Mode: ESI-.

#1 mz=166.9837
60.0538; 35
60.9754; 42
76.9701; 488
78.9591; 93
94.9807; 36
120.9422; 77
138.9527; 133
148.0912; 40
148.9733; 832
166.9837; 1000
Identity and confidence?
Reads as inorganic or metal-containing ion. Elutes at 10.5 min. CE 77.

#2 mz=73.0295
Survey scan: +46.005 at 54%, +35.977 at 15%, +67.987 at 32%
41.9465; 14
43.6967; 15
44.9982; 93 CHO2-
46.7902; 13
49.2682; 14
50.1439; 12
73.0295; 1000 C3H5O2- (precursor)
Which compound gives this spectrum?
The ion is C3H5O2-. Elutes at 10.8 min. CE 77.
Chance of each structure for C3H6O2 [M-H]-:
propionate, CCC(=O)O (0.10)
Hydroxyacetone, CC(=O)CO (0.04)
other (0.86)

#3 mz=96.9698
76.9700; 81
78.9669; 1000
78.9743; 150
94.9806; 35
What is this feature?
Reads as inorganic or metal-containing ion. The spectrum may be mixed. Elutes at 10.8 min. CE 77.

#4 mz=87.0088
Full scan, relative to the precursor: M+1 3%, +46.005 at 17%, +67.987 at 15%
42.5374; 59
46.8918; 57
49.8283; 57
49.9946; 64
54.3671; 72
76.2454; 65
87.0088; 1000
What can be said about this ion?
The ion is C3H3O3-. This scan alone may not settle the call. Elutes at 10.7 min. CE 77.

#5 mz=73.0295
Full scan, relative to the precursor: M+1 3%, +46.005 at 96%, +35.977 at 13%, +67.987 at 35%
44.9982; 56 CHO2-
52.0119; 20
60.3938; 15
73.0295; 1000 C3H5O2- (precursor)
What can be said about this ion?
The ion is C3H5O2-. This scan alone may not settle the call. Elutes at 10.5 min. CE 77.
Chance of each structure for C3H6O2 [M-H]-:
propionate, CCC(=O)O (0.09)
Hydroxyacetone, CC(=O)CO (0.04)
Methyl acetate, COC(C)=O (0.03)
other (0.84)

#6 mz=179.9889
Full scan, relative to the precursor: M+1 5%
61.9884; 33
68.9958; 250 CF3-
80.0274; 13
107.0686; 12
113.9972; 18 C2F4N-
120.0559; 14
124.0028; 12
179.9891; 1000 C3F6NO- (precursor)
Best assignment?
Best ion formula, uncertain: C3F6NO-. This scan alone may not settle the call. Elutes at 10.6 min. CE 77.

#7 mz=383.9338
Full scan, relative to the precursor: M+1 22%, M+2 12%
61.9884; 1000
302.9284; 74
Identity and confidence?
Candidate ion formulas, none certain: C9H6NO12S2- 0.14. Elutes at 10.5 min. CE 77.

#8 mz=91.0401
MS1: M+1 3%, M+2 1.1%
44.9982; 268 CHO2-
58.0061; 182
59.0139; 1000 C2H3O2-
71.0139; 124
72.9931; 155
89.0245; 324
91.0401; 247 C3H7O3- (precursor)
What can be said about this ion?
Tentatively Glycerol, OCC(O)CO (C3H8O3, [M-H]-). Likely class: Organooxygen compounds. Elutes at 10.5 min. CE 77.
Chance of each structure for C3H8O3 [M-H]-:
Glycerol, OCC(O)CO (0.67)
other (0.33)

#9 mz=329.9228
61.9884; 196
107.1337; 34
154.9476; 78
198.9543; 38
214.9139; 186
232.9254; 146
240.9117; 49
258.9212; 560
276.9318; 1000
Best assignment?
Reads as inorganic or metal-containing ion. Elutes at 10.5 min. CE 77.

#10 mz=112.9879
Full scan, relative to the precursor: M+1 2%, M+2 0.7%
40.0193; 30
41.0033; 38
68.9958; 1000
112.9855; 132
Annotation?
Likely formula C4H2O4 ([M-H]-, ion C4HO4-). Elutes at 10.6 min. CE 77.

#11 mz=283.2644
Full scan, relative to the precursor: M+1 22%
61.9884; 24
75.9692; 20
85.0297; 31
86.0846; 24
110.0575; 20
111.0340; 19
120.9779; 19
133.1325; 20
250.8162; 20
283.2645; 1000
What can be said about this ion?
Best ion formula, uncertain: C18H35O2-. Elutes at 10.6 min. CE 77.

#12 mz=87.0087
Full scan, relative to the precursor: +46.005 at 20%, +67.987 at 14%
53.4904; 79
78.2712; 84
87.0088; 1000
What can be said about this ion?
The ion is C3H3O3-. This scan alone may not settle the call. Elutes at 10.6 min. CE 77.

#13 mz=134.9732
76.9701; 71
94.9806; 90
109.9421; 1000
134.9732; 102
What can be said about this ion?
Reads as inorganic or metal-containing ion. The spectrum may be mixed. Elutes at 10.7 min. CE 77.

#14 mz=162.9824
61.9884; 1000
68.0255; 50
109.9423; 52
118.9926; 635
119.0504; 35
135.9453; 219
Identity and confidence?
Best ion formula, uncertain: C3F5O2-. This scan alone may not settle the call. Much of the strong signal is not assigned to this ion. The spectrum may be mixed. Elutes at 10.5 min. CE 77.

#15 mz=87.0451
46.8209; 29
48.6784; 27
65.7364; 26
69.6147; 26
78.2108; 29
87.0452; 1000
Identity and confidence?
Best ion formula, uncertain: C4H7O2-. This scan alone may not settle the call. The spectrum may be mixed. Elutes at 10.8 min. CE 77.

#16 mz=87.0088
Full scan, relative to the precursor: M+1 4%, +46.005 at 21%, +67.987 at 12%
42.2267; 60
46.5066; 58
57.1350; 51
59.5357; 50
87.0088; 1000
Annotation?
The ion is C3H3O3-. This scan alone may not settle the call. Elutes at 10.7 min. CE 77.

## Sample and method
Organism or sample type: Mus musculus
Instrument: Thermo orbitrap exploris 240
Genotype: control (empty vector)
Treatment: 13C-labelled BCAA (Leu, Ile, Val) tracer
Time: 24 h
Material: differentiated brown adipocytes
This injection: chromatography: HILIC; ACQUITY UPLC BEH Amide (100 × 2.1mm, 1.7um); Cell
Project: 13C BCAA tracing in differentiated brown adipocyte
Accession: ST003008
